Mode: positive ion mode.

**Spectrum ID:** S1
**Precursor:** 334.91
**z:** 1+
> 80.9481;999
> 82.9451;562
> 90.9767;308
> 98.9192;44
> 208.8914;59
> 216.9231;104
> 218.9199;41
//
Likely inorganic or metal-containing ion. RT = 0.6 min

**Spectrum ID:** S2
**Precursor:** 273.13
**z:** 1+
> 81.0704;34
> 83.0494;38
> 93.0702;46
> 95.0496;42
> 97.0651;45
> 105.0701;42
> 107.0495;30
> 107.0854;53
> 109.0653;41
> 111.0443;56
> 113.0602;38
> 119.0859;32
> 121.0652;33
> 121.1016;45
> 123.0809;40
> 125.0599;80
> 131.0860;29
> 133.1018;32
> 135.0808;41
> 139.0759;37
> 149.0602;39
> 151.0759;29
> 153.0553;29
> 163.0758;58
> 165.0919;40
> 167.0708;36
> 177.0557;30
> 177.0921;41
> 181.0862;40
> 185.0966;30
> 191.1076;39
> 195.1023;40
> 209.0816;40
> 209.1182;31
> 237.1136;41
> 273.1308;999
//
By mass alone: 135.0808 C9H11O+, 133.1018 C10H13+, 131.0860 C10H11+, 123.0809 C8H11O+, 121.1016 C9H13+, 121.0652 C8H9O+, 119.0859 C9H11+, 109.0653 C7H9O+, 107.0854 C8H11+, 107.0495 C7H7O+, 105.0701 C8H9+, 97.0651 C6H9O+, 95.0496 C6H7O+, 93.0702 C7H9+, 83.0494 C5H7O+, 81.0704 C6H9+. RT = 3.5 min

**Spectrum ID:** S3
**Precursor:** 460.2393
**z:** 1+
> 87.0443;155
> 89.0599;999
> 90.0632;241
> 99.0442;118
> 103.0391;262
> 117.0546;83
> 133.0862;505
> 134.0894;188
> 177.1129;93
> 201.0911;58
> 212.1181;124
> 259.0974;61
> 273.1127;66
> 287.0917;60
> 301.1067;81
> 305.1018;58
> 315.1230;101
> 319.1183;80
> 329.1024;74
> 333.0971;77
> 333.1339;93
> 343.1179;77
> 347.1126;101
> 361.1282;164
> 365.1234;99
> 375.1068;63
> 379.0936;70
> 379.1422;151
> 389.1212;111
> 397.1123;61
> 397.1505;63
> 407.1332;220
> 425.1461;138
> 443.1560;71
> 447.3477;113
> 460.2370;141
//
By mass alone: 133.0862 C6H13O3+, 117.0546 C5H9O3+, 103.0391 C4H7O3+, 99.0442 C5H7O2+, 89.0599 C4H9O2+, 87.0443 C4H7O2+. Possible markers: 133.0862 (polyethylene glycol unit), 89.0599 (polyethylene glycol unit). RT = 4.0 min

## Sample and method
Source given for the study: environmental samples
Acquired on: Q Exactive
Preparation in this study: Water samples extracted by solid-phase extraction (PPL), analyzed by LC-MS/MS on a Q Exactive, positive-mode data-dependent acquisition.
Extract: solid-phase extraction (PPL)
Material: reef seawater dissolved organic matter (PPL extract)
Setting: coral reef, Moorea
Project: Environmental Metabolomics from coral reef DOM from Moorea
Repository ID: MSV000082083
